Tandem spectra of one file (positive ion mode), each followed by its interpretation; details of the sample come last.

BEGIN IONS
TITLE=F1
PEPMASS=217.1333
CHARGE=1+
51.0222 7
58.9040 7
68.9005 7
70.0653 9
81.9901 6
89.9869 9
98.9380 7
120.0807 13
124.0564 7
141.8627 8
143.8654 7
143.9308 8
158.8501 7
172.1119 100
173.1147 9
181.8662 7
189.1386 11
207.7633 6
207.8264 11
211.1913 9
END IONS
Best ion formula, uncertain: C13H17N2O+. Possibly formed in the source. (p = 0.87). It comes off at 402 s.
Annotated peaks: m/z 189.1386 C12H17N2+ loss of CO; m/z 172.1119 C12H14N+ loss of CH3NO; m/z 120.0807 C8H10N+ loss of C5H7NO; m/z 70.0653 C4H8N+; m/z 51.0222 C4H3+

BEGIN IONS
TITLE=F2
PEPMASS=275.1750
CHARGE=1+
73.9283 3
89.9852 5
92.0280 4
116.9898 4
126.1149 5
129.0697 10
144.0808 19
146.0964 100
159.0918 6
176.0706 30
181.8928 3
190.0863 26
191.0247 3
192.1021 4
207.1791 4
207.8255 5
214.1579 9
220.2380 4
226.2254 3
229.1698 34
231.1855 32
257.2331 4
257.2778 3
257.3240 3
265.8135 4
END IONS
Losses from the precursor: CO2 to 231.1855, CH2O2 to 229.1698. Low-mass fragments fit 159.0918 C10H11N2+, 146.0964 C10H12N+, 144.0808 C10H10N+, 129.0697 C10H9+. It comes off at 410 s.

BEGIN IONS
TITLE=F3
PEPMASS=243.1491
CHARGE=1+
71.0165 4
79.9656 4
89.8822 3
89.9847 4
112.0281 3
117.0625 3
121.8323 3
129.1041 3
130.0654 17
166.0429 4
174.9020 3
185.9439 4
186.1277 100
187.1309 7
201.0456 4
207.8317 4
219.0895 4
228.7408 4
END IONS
Low-mass fragments fit 130.0654 C9H8N+. Possible markers: 130.0654 (indole methylene). Tentative formulas, best first: C15H19N2O+, score 0.09. It comes off at 519 s.

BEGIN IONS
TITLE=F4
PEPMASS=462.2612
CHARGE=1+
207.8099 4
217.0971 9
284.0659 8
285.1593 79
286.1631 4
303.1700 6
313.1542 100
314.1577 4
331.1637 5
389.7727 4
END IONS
Tentative formulas, best first: C20H42NNaO7P+, score 0.43. It comes off at 559 s.

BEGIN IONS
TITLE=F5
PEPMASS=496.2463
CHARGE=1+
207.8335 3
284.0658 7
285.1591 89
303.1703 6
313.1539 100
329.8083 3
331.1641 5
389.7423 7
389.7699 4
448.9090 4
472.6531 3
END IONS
Best ion formula, uncertain: C27H34N3O6+. (p = 0.80). It comes off at 594 s.
Annotated peaks: m/z 313.1539 C15H23NO6+•; m/z 303.1703 C17H23N2O3+

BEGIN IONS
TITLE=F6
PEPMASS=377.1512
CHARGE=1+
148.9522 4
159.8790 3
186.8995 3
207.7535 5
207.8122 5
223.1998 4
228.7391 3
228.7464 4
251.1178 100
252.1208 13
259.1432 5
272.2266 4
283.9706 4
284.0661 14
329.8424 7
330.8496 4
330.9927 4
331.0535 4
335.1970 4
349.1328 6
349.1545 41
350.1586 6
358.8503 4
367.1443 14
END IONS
Best ion formula, uncertain: C22H21N2O4+. (p = 0.81). It comes off at 634 s.
Annotated peaks: m/z 349.1545 C21H21N2O3+ loss of CO; m/z 251.1178 C16H15N2O+

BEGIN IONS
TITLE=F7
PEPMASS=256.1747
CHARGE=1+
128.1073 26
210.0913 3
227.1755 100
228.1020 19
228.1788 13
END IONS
Ion C13H23N2O3+, likely [M+H]+ of C13H22N2O3; structure open. The selected precursor is its M+1 isotope peak. (p = 0.83). It comes off at 666 s.

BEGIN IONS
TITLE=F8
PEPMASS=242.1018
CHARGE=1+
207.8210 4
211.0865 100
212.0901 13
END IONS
Best ion formula, uncertain: C14H13N2O2+. The selected precursor is its M+1 isotope peak. (p = 0.74). It comes off at 719 s.

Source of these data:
Study organism: Actinobacteria
Project: Awakening ancient polar Actinobacteria: diversity, evolution and specialized metabolite potential
